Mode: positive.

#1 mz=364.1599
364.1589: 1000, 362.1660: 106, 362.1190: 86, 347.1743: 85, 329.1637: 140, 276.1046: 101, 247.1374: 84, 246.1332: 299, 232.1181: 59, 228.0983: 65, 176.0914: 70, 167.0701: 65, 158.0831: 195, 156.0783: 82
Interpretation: Mass differences fit C5H8O4 to 232.1181. Eluted at 105 s.

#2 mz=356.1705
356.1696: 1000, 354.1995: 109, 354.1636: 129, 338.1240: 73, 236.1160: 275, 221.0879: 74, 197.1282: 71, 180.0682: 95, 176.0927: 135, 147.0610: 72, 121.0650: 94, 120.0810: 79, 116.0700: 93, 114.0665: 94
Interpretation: Fragments with one fitting formula: 120.0810 C8H10N+, 116.0700 C5H10NO2+. Eluted at 109 s.

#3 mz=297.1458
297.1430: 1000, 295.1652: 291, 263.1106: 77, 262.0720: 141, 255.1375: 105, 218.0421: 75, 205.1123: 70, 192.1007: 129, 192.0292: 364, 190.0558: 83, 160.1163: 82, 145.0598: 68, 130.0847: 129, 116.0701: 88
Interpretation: Ion formula C14H21N2O5+; adduct and structure open. This scan alone may not settle the call. Eluted at 104 s.

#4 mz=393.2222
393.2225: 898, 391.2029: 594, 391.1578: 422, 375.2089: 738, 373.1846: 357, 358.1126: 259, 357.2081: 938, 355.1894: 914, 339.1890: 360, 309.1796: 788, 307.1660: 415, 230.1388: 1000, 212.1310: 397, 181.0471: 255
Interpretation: Tentative composition C17H33N2O8+. This scan alone may not settle the call. (p = 0.79). Eluted at 112 s.
Assigned peaks: m/z 393.2225 precursor; m/z 375.2089 C17H31N2O7+ (H2O lost); m/z 339.1890 C17H27N2O5+ (3 H2O lost); m/z 309.1796 C16H25N2O4+ (CH8O4 lost); m/z 307.1660 C16H23N2O4+ (CH10O4 lost); m/z 230.1388 C11H20NO4+; m/z 181.0471 C4H9N2O6+

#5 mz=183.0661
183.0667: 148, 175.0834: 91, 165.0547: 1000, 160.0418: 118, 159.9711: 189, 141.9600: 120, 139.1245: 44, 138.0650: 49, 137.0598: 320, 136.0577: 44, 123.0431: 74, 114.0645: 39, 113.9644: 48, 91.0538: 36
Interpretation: Tentatively 3,5-Dihydroxyphenylpropionoic acid, O=C(O)CCc1cc(O)cc(O)c1 (C9H10O4, [M+H]+). (p = 0.69). Eluted at 113 s.
Possible structures for C9H10O4 [M+H]+ (probability): 3,5-Dihydroxyphenylpropionoic acid, O=C(O)CCc1cc(O)cc(O)c1 69%; other 31%
Assigned peaks: m/z 183.0667 precursor; m/z 165.0547 C9H9O3+ (H2O lost); m/z 137.0598 C8H9O2+ (CH2O2 lost); m/z 123.0431 C7H7O2+ (C2H4O2 lost)

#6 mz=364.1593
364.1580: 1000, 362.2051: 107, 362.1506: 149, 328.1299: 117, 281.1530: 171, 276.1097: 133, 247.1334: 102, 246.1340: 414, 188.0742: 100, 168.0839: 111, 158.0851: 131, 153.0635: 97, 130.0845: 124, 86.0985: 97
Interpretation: Unknown. Eluted at 106 s.

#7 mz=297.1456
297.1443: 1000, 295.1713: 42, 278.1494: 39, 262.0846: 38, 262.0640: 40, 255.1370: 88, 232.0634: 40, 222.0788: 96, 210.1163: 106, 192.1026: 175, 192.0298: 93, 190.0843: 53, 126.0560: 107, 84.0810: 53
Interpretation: Ion formula C14H21N2O5+; adduct and structure open. This scan alone may not settle the call. Eluted at 105 s.

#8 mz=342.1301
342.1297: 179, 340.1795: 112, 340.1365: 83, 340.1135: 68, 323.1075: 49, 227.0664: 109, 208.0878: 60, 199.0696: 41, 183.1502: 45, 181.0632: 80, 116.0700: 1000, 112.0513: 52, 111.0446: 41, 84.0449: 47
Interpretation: Fragments with one fitting formula: 116.0700 C5H10NO2+. Formula candidates: C14H20N3O7+, score 0.17. Eluted at 101 s.

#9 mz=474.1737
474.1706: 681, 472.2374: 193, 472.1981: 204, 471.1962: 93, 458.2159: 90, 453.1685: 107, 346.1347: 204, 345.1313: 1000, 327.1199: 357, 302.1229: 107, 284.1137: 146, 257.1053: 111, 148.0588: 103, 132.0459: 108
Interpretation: Tentatively Folinic acid, Nc1nc(=O)c2c([nH]1)NCC(CNc1ccc(C(=O)NC(CCC(=O)O)C(=O)O)cc1)N2C=O (C20H23N7O7, [M+H]+). This scan alone may not settle the call. (p = 0.70). Eluted at 111 s.
Possible structures for C20H23N7O7 [M+H]+ (probability): Folinic acid, Nc1nc(=O)c2c([nH]1)NCC(CNc1ccc(C(=O)NC(CCC(=O)O)C(=O)O)cc1)N2C=O 70%; CN1C(=O)c2nc(N)nc(=O)n2CC1CNc1ccc(C(=O)NC(CCC(=O)O)C(=O)O)cc1 4%; 10-Formyltetrahydrofolate, Nc1nc2c(c(=O)[nH]1)NC(CN(C=O)c1ccc(C(=O)NC(CCC(=O)O)C(=O)O)cc1)CN2 3%; other 23%
Assigned peaks: m/z 474.1706 precursor; m/z 345.1313 C15H17N6O4+; m/z 132.0459 C8H6NO+

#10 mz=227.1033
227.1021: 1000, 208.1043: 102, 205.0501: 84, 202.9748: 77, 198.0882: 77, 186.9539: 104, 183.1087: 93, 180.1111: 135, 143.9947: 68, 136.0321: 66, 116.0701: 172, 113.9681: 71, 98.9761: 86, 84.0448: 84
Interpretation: Tentative composition C10H15N2O4+. This scan alone may not settle the call. Eluted at 100 s.

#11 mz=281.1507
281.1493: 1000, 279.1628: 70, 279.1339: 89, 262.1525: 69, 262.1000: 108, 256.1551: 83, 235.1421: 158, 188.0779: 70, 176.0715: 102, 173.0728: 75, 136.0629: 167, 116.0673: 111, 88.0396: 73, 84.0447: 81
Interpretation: Ion formula C14H21N2O4+; adduct and structure open. This scan alone may not settle the call. Eluted at 103 s.

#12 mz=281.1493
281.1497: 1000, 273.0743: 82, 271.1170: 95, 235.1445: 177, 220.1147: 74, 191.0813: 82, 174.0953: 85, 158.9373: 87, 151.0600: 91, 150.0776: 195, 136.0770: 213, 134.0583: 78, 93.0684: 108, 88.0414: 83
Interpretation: Ion formula C14H21N2O4+; adduct and structure open. This scan alone may not settle the call. Eluted at 100 s.

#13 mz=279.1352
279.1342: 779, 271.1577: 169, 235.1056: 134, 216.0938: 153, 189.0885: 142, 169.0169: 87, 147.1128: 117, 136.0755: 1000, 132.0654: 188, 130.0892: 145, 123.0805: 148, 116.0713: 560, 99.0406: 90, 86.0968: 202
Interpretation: Tentatively tyrosyl-proline, NC(Cc1ccc(O)cc1)C(=O)N1CCCC1C(=O)O or a related isomer (C14H18N2O4, [M+H]+). (p = 0.58). Eluted at 105 s.
Possible structures for C14H18N2O4 [M+H]+ (probability): tyrosyl-proline, NC(Cc1ccc(O)cc1)C(=O)N1CCCC1C(=O)O 22%; other 78%
Assigned peaks: m/z 279.1342 precursor; m/z 235.1056 C12H15N2O3+ (C2H4O lost); m/z 189.0885 C7H13N2O4+ (C7H6 lost); m/z 147.1128 C6H15N2O2+; m/z 136.0755 C8H10NO+; m/z 132.0654 C5H10NO3+; m/z 123.0805 C8H11O+; m/z 116.0713 C5H10NO2+; m/z 86.0968 C5H12N+

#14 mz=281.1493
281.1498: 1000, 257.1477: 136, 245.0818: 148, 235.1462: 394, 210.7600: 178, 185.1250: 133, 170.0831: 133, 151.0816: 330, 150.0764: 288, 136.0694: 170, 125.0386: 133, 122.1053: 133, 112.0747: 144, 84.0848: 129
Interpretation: Ion formula C14H21N2O4+; adduct and structure open. This scan alone may not settle the call. Eluted at 99 s.

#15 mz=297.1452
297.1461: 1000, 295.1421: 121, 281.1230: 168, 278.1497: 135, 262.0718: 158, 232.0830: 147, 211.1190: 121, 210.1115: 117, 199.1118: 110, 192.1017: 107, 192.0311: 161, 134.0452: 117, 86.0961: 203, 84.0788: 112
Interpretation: Ion formula C14H21N2O5+; adduct and structure open. This scan alone may not settle the call. Eluted at 101 s.

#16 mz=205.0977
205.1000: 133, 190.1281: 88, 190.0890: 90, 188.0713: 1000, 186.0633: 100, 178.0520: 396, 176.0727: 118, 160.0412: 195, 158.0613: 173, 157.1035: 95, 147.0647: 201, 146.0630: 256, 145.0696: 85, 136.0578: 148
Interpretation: Ion formula C11H13N2O2+; adduct and structure open. Eluted at 113 s.

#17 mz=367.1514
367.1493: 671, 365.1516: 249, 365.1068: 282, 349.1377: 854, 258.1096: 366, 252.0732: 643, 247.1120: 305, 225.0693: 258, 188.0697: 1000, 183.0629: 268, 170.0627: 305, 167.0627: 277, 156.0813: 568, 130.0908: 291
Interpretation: Ion C17H23N2O7+, likely [M+H]+ of C17H22N2O7; structure open. This scan alone may not settle the call. (p = 0.71). Eluted at 108 s.
Possible structures for C17H22N2O7 [M+H]+ (probability): N-(1-Deoxy-1-fructosyl)tryptophan, O=C(O)C(Cc1c[nH]c2ccccc12)NCC1(O)OC(CO)C(O)C1O 14%; O=C(O)C(Cc1c[nH]c2ccccc12)NCC(=O)C(O)C(O)C(O)CO 12%; O=C(O)C(Cc1c[nH]c2ccccc12)NC1OC(CO)C(O)C(O)C1O 3%; other 71%
Assigned peaks: m/z 367.1493 precursor; m/z 349.1377 C17H21N2O6+ (H2O lost); m/z 225.0693 C6H13N2O7+; m/z 188.0697 C11H10NO2+; m/z 183.0629 C4H11N2O6+; m/z 156.0813 C11H10N+

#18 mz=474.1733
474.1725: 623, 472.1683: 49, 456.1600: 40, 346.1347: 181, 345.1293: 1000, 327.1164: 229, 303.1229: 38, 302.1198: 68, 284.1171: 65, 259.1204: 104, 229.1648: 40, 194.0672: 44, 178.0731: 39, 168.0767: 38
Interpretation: Likely Folinic acid, Nc1nc(=O)c2c([nH]1)NCC(CNc1ccc(C(=O)NC(CCC(=O)O)C(=O)O)cc1)N2C=O (C20H23N7O7, [M+H]+). (p = 0.71). Eluted at 111 s.
Possible structures for C20H23N7O7 [M+H]+ (probability): Folinic acid, Nc1nc(=O)c2c([nH]1)NCC(CNc1ccc(C(=O)NC(CCC(=O)O)C(=O)O)cc1)N2C=O 71%; CN1C(=O)c2nc(N)nc(=O)n2CC1CNc1ccc(C(=O)NC(CCC(=O)O)C(=O)O)cc1 5%; 10-Formyltetrahydrofolate, Nc1nc2c(c(=O)[nH]1)NC(CN(C=O)c1ccc(C(=O)NC(CCC(=O)O)C(=O)O)cc1)CN2 3%; other 21%
Assigned peaks: m/z 474.1725 precursor; m/z 456.1600 C20H22N7O6+ (H2O lost); m/z 345.1293 C15H17N6O4+; m/z 302.1198 C9H16N7O5+

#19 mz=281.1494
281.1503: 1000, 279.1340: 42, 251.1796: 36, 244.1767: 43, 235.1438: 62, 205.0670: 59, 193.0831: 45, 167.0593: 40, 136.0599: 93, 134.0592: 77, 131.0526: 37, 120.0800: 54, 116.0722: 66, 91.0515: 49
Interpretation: Ion formula C14H21N2O4+; adduct and structure open. This scan alone may not settle the call. Eluted at 102 s.

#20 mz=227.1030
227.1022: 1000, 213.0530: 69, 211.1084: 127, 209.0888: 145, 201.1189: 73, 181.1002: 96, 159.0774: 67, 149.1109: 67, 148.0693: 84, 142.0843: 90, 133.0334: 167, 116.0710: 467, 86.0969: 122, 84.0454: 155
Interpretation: Ion C10H15N2O4+, likely [M+H]+ of C10H14N2O4; structure open. Eluted at 100 s.

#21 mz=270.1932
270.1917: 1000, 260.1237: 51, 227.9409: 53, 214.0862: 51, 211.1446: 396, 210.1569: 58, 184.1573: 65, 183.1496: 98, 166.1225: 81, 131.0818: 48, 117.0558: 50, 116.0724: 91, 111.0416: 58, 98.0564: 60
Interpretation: Tentatively cyclo(L-Leu-Arg), CC(C)CC1NC(=O)C(CCCNC(=N)N)NC1=O or a related isomer (C12H23N5O2, [M+H]+). This scan alone may not settle the call. (p = 0.51). Eluted at 108 s.
Possible structures for C12H23N5O2 [M+H]+ (probability): cyclo(L-Leu-Arg), CC(C)CC1NC(=O)C(CCCNC(=N)N)NC1=O 36%; CCC(C)C1NC(=O)C(CCCNC(=N)N)NC1=O (in silico) 3%; other 61%
Assigned peaks: m/z 270.1917 precursor; m/z 211.1446 C11H19N2O2+ (CH5N3 lost); m/z 183.1496 C10H19N2O+ (C2H5N3O lost); m/z 166.1225 C10H16NO+; m/z 131.0818 C5H11N2O2+

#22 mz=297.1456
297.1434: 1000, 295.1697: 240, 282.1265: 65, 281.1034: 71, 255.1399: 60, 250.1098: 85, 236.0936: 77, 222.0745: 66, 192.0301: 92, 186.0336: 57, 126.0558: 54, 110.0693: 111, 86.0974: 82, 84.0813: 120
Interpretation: Ion formula C14H21N2O5+; adduct and structure open. This scan alone may not settle the call. Eluted at 103 s.

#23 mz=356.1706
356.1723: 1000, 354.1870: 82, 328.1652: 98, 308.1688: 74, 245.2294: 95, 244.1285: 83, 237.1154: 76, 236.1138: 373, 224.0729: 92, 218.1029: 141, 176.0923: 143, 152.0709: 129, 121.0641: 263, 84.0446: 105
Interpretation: Mass differences fit CH4S to 308.1688. Fragments with one fitting formula: 84.0446 C4H6NO+. Formula candidates: C17H26NO7+, score 0.40. Eluted at 110 s.

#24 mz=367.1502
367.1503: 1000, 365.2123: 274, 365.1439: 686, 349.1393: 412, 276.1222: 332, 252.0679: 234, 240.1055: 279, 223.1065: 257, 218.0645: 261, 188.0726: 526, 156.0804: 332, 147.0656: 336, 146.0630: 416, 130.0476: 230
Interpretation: Ion C17H23N2O7+, likely [M+H]+ of C17H22N2O7; structure open. This scan alone may not settle the call. (p = 0.73). Eluted at 107 s.
Possible structures for C17H22N2O7 [M+H]+ (probability): N-(1-Deoxy-1-fructosyl)tryptophan, O=C(O)C(Cc1c[nH]c2ccccc12)NCC1(O)OC(CO)C(O)C1O 14%; O=C(O)C(Cc1c[nH]c2ccccc12)NCC(=O)C(O)C(O)C(O)CO 12%; O=C(O)C(Cc1c[nH]c2ccccc12)NC1OC(CO)C(O)C(O)C1O 3%; other 71%
Assigned peaks: m/z 367.1503 precursor; m/z 349.1393 C17H21N2O6+ (H2O lost); m/z 276.1222 C15H18NO4+ (C2H5NO3 lost); m/z 252.0679 C15H10NO3+; m/z 240.1055 C8H18NO7+; m/z 223.1065 C11H15N2O3+; m/z 218.0645 C8H12NO6+; m/z 188.0726 C11H10NO2+; m/z 156.0804 C11H10N+; m/z 147.0656 C6H11O4+

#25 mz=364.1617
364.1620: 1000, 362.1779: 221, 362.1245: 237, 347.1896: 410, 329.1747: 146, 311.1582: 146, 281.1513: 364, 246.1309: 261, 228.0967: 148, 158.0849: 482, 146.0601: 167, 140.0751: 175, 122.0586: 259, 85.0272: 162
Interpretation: No confident match or formula. Eluted at 104 s.

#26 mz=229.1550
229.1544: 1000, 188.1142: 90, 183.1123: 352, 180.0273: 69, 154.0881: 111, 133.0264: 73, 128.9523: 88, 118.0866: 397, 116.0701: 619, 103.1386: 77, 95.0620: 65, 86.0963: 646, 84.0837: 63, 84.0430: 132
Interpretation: Ion C11H21N2O3+, likely [M+H]+ of C11H20N2O3; structure open. This scan alone may not settle the call. (p = 0.92). Eluted at 107 s.
Assigned peaks: m/z 229.1544 precursor; m/z 183.1123 C9H15N2O2+ (C2H6O lost); m/z 118.0866 C5H12NO2+; m/z 116.0701 C5H10NO2+; m/z 95.0620 C5H7N2+; m/z 86.0963 C5H12N+; m/z 84.0430 C4H6NO+

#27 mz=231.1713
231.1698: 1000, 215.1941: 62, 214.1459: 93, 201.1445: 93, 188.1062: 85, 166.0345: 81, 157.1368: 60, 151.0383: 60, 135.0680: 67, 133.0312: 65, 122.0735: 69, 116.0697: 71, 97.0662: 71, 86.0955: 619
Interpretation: Likely ValylIsoleucine, CCC(C)C(NC(=O)C(N)C(C)C)C(=O)O or a close isomer (C11H22N2O3, [M+H]+). This scan alone may not settle the call. (p = 0.72). Eluted at 106 s.
Assigned peaks: m/z 231.1698 precursor; m/z 214.1459 C11H20NO3+ (NH3 lost); m/z 116.0697 C5H10NO2+; m/z 97.0662 C6H9O+; m/z 86.0955 C5H12N+

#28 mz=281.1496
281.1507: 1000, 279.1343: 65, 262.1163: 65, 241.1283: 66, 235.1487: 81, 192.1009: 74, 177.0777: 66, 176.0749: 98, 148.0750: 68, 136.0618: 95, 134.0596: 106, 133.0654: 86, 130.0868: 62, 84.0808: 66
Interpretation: Ion formula C14H21N2O4+; adduct and structure open. This scan alone may not settle the call. Eluted at 101 s.

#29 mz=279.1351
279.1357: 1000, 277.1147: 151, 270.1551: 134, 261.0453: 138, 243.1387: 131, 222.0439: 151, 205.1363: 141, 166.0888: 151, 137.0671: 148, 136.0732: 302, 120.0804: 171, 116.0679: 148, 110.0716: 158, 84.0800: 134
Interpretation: Ion formula C14H19N2O4+; adduct and structure open. This scan alone may not settle the call. Eluted at 107 s.

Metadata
Species: Mus musculus
Acquired on: maXis
Method: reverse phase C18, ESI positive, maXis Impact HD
Antibiotics: none
Time: 6 months
Treatment: normal chow diet
Extract: ethanol-water (9:1)
Health: NASH, HCC
Material: feces
Strain: C57Bl/6
Project: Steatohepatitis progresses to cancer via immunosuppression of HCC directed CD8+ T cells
